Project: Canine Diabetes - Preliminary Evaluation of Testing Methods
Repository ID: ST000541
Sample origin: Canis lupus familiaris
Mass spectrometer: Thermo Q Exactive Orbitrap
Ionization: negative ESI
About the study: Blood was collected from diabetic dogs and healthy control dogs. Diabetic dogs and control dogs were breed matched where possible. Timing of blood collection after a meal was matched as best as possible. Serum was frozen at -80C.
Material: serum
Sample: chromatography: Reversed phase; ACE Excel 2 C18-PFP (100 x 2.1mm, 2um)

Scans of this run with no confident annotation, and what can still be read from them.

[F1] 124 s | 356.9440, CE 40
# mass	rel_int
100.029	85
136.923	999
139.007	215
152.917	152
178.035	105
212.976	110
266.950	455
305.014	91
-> Reads as inorganic or metal-containing ion. (p = 0.65)

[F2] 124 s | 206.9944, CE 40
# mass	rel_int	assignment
59.013	33
73.029	76	C3H5O2-
83.013	187	C4H3O2-
96.960	828	HO4S-
118.993	70
127.871	33
139.007	999	C3H7O4S- (CHNaO2 lost)
162.983	37
-> Likely formula C3H8O4S ([M-H+HCOONa]-, ion C4H8NaO6S-). Another ion of the same compound would help confirm this. (p = 0.76) The spectrum may be mixed.

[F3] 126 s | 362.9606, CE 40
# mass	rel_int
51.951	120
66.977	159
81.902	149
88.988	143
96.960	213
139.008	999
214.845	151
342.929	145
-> Reads as inorganic or metal-containing ion. (p = 0.65)

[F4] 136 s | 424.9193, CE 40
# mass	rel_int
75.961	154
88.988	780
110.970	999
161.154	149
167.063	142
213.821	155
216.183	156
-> Reads as inorganic or metal-containing ion. (p = 0.65)

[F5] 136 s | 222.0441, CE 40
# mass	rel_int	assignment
63.962	126
76.969	394	CHO2S-
77.969	75
78.985	341	CH3O2S-
94.980	105	CH3O3S-
96.988	33
104.965	70	C2HO3S-
148.955	999	C3HO5S- (C4H11N lost)
149.955	379
150.951	218
150.961	124
222.044	31	C7H12NO5S- (precursor)
-> Best ion formula, uncertain: C7H12NO5S-. (p = 0.56)

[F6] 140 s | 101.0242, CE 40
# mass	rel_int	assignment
57.034	73	C3H5O- (CO2 lost)
72.993	999	C2HO3- (C2H4 lost)
73.029	51	C3H5O2- (CO lost)
73.996	65
101.024	98	C4H5O3- (precursor)
-> Best ion formula, uncertain: C4H5O3-. (p = 0.67)

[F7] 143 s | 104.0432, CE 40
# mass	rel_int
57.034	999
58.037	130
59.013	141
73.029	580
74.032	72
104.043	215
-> Best ion formula, uncertain: C4H7O3-. The selected precursor is its M+1 isotope peak. (p = 0.76)

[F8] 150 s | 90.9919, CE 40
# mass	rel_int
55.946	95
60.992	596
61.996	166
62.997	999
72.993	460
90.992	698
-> Neutral losses: CO to 62.997. The spectrum may be mixed.

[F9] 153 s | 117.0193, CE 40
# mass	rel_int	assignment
59.385	43
60.993	541	CHO3- (C3H4O lost)
65.804	46
73.029	999	C3H5O2- (CO2 lost)
89.147	43
90.743	40
-> The ion is C4H5O4-. (p = 0.99) The spectrum may be mixed.

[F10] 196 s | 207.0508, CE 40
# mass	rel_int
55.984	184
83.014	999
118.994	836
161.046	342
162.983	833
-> The ion is C7H11O7-. Much of the strong signal is not assigned to this ion.

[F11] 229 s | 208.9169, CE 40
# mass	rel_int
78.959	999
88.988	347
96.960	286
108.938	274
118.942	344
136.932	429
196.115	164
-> Reads as inorganic or metal-containing ion. (p = 0.80) The spectrum may be mixed.

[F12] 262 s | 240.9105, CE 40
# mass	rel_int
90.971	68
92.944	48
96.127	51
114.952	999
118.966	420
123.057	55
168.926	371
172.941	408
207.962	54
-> Reads as inorganic or metal-containing ion. (p = 0.80) The spectrum may be mixed.

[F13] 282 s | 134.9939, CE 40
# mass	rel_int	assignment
60.992	211	CHO3- (C2H2O3 lost)
63.005	224
116.983	999	C3HO5- (H2O lost)
-> Best ion formula, uncertain: C3H3O6-. (p = 0.51)

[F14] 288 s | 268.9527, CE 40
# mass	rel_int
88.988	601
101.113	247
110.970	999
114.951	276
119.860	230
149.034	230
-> Reads as inorganic or metal-containing ion. (p = 0.80)

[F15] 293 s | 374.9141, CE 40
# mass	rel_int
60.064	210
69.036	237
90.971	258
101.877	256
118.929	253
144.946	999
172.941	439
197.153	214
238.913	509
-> Reads as inorganic or metal-containing ion. (p = 0.65)

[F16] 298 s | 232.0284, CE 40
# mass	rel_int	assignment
79.957	137
87.925	96
103.920	460
104.928	200
106.944	245
113.988	91
114.984	177
116.983	198	C3HO5-
122.037	208	C7H6O2-•
136.933	31
152.072	999	C8H10NO2- (SO3 lost)
159.971	109	C4H2NO4S- (C4H8O lost)
160.918	261
232.029	255	C8H10NO5S- (precursor)
-> Best ion formula, uncertain: C8H10NO5S-. (p = 0.83).
Ranked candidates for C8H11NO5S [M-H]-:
  dopamine 4-O-sulfate, NCCc1ccc(OS(=O)(=O)O)c(O)c1, p=16%
  dopamine 3-O-sulfate, NCCc1ccc(O)c(OS(=O)(=O)O)c1, p=13%
  [3-(2-amino-1-hydroxyethyl)phenyl] hydrogen sulfate, NCC(O)c1cccc(OS(=O)(=O)O)c1, p=12%
  none of these, p=59%
